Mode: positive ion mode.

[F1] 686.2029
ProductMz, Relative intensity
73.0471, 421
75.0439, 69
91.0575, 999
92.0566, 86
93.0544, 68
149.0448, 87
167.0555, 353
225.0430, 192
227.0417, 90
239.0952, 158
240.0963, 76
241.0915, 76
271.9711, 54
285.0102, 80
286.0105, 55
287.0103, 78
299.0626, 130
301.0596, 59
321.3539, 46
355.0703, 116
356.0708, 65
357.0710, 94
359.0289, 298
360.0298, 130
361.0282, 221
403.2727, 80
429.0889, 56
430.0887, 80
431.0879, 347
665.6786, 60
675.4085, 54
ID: Reads as siloxane background ion. Elutes at 16.7 min.

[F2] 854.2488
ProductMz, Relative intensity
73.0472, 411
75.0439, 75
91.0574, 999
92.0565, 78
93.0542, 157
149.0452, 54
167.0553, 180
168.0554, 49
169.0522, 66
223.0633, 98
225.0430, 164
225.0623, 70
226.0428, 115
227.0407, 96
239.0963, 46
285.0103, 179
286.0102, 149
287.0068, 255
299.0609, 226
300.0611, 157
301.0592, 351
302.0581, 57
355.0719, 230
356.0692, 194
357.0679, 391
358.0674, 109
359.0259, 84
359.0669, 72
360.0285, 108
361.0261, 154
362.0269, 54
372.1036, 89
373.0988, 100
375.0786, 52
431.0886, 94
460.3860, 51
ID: By mass alone: 93.0542 C3H9O3+, 75.0439 C3H7O2+. Formula: undetermined. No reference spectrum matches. Elutes at 16.2 min.

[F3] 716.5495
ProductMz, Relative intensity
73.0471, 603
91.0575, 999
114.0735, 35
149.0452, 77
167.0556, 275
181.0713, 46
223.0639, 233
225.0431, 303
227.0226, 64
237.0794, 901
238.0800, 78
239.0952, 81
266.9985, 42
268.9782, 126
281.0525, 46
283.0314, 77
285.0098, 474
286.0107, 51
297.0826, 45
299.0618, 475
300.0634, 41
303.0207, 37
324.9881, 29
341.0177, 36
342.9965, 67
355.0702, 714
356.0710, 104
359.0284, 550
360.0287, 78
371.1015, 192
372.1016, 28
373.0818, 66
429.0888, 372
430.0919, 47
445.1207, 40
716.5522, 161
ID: Reads as siloxane background ion. Elutes at 15.9 min.

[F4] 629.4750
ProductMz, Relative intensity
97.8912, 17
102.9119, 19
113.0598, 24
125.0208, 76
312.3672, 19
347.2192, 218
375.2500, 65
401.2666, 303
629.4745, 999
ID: By mass alone: 113.0598 C6H9O2+. Ranked ion formulas (unconfirmed): C37H66NaO6+ (81% of fragment height). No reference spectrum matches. Elutes at 15.8 min.

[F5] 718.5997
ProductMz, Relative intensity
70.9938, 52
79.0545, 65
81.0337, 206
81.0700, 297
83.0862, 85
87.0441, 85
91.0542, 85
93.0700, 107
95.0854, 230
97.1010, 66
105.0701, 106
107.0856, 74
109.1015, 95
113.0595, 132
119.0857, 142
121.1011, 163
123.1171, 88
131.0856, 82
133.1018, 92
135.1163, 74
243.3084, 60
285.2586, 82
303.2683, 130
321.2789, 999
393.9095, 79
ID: Ranked ion formulas (unconfirmed): C44H80NO6+ (85% of fragment height). The first would be C44H76O6 as [M+NH4]+. Under C44H80NO6+: fragment formulas: 321.2789 C21H37O2+, 303.2683 C21H35O+, 285.2586 C21H33+, 133.1018 C10H13+, 131.0856 C10H11+, 123.1171 C9H15+, 119.0857 C9H11+, 113.0595 C6H9O2+, 109.1015 C8H13+, 107.0856 C8H11+, 105.0701 C8H9+, 97.1010 C7H13+, 95.0854 C7H11+, 93.0700 C7H9+, 91.0542 C7H7+, 87.0441 C4H7O2+, 83.0862 C6H11+, 81.0700 C6H9+, 81.0337 C5H5O+, 79.0545 C6H7+. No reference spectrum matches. Elutes at 16.3 min.

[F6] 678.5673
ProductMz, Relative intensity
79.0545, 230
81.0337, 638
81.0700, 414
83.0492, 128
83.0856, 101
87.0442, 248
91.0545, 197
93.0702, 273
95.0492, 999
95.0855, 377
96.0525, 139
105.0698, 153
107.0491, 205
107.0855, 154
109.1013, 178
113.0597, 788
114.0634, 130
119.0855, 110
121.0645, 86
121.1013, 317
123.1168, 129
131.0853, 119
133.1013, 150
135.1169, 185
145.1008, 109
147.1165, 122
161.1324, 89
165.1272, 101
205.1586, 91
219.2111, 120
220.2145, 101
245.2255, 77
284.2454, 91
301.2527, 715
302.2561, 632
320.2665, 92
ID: Ion formula probably C41H76NO6+. This spectrum alone may not be enough to confirm it. Elutes at 16.5 min.
Peak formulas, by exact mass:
- m/z 79.0545 C6H7+
- m/z 81.0337 C5H5O+
- m/z 81.0700 C6H9+
- m/z 83.0492 C5H7O+
- m/z 83.0856 C6H11+
- m/z 87.0442 C4H7O2+
- m/z 91.0545 C7H7+
- m/z 93.0702 C7H9+
- m/z 95.0492 C6H7O+
- m/z 95.0855 C7H11+
- m/z 105.0698 C8H9+
- m/z 107.0491 C7H7O+
- m/z 107.0855 C8H11+
- m/z 109.1013 C8H13+
- m/z 113.0597 C6H9O2+
- m/z 119.0855 C9H11+
- m/z 121.0645 C8H9O+
- m/z 123.1168 C9H15+
- m/z 131.0853 C10H11+
- m/z 133.1013 C10H13+
- m/z 145.1008 C11H13+
- m/z 147.1165 C11H15+
- m/z 161.1324 C12H17+
- m/z 165.1272 C11H17O+
- m/z 205.1586 C14H21O+
- m/z 219.2111 C16H27+
- m/z 245.2255 C18H29+
- m/z 301.2527 C21H33O+

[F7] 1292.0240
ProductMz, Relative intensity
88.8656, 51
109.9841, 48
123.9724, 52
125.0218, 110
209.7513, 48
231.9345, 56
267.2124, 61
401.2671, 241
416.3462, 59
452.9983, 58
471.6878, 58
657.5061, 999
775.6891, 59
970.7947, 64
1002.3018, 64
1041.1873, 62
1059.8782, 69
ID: Ion formula probably C78H140NaO12+. This ion alone may not settle the call. Some main peaks are unassigned, so the spectrum may be mixed. Elutes at 16.5 min.

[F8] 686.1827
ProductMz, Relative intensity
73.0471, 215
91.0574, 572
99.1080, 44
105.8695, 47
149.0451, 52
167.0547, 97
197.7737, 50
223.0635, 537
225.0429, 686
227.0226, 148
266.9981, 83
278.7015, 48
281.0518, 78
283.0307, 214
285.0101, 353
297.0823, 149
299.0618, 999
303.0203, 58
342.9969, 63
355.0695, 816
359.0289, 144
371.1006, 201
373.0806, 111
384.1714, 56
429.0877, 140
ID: Reads as siloxane background ion. Elutes at 15.9 min.

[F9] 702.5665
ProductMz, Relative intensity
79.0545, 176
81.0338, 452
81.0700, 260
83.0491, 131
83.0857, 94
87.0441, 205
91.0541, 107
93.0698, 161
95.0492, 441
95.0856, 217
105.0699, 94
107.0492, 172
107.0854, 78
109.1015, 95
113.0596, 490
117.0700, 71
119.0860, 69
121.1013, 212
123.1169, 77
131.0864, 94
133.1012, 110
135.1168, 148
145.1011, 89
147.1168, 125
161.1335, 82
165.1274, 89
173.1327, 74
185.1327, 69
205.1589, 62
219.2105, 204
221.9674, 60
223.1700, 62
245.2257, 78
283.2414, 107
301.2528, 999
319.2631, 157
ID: Ranked ion formulas (unconfirmed): C43H76NO6+ (100% of fragment height). The first would be C43H72O6 as [M+NH4]+. Under C43H76NO6+: main product ions: 319.2631 C21H35O2+, 301.2528 C21H33O+, 283.2414 C21H31+, 245.2257 C18H29+, 223.1700 C14H23O2+, 219.2105 C16H27+, 205.1589 C14H21O+, 185.1327 C14H17+, 173.1327 C13H17+, 165.1274 C11H17O+, 161.1335 C12H17+, 147.1168 C11H15+, 145.1011 C11H13+, 133.1012 C10H13+, 131.0864 C10H11+, 123.1169 C9H15+, 119.0860 C9H11+, 117.0700 C9H9+, 113.0596 C6H9O2+, 109.1015 C8H13+, 107.0854 C8H11+, 107.0492 C7H7O+, 105.0699 C8H9+, 95.0856 C7H11+, 95.0492 C6H7O+, 93.0698 C7H9+, 91.0541 C7H7+, 87.0441 C4H7O2+, 83.0857 C6H11+, 83.0491 C5H7O+, 81.0700 C6H9+, 81.0338 C5H5O+, 79.0545 C6H7+. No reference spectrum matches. Elutes at 16.0 min.

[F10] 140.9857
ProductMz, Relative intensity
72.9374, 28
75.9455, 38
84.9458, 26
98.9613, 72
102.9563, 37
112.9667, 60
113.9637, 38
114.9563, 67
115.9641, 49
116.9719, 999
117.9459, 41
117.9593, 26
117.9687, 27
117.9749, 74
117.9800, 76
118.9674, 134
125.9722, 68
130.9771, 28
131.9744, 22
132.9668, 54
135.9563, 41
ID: Reads as inorganic or metal-containing ion. Elutes at 16.9 min.

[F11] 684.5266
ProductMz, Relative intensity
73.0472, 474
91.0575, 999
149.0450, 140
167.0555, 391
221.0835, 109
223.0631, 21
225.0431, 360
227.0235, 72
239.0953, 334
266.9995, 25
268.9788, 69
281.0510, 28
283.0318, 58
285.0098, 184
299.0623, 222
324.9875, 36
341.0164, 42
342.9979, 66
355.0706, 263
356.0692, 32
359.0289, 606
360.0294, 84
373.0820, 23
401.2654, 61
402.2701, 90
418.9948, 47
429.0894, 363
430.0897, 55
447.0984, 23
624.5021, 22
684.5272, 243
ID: Reads as siloxane background ion. Elutes at 16.7 min.

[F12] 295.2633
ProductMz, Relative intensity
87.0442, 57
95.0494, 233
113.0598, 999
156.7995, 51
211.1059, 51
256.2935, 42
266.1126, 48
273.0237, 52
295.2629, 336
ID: Likely formula C19H34O2 ([M+H]+, ion C19H35O2+). Elutes at 16.4 min.
Peak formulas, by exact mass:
- m/z 87.0442 C4H7O2+
- m/z 95.0494 C6H7O+
- m/z 113.0598 C6H9O2+
- m/z 295.2629 C19H35O2+ precursor

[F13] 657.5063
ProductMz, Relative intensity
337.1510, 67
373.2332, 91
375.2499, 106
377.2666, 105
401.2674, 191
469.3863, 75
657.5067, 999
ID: Ion formula probably C39H70NaO6+. Elutes at 16.6 min.
Peak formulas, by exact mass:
- m/z 375.2499 C21H36NaO4+
- m/z 377.2666 C21H38NaO4+
- m/z 401.2674 C23H38NaO4+
- m/z 469.3863 C26H54NaO5+
- m/z 657.5067 C39H70NaO6+ precursor

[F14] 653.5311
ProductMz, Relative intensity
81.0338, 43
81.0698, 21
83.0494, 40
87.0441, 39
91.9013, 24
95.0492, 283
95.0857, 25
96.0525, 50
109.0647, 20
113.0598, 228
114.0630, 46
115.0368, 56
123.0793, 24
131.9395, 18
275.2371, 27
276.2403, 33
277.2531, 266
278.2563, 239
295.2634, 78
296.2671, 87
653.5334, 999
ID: By mass alone: 113.0598 C6H9O2+, 109.0647 C7H9O+, 95.0857 C7H11+, 95.0492 C6H7O+, 87.0441 C4H7O2+, 83.0494 C5H7O+, 81.0698 C6H9+, 81.0338 C5H5O+. Formula: undetermined. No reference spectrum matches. Elutes at 16.4 min.

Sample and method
Organisms in the study include: Homo sapiens, Solanum lycopersicum
Mass spectrometer: Q Exactive
This injection: method: C18-polar chromatography, positive mode, Q Exactive; extract: 70/30 methanol/water, SPE; material: mixture of extracts; group: mixture percent fecal 1_fecal 2_tomato_serum: 50_50_0_0
Study: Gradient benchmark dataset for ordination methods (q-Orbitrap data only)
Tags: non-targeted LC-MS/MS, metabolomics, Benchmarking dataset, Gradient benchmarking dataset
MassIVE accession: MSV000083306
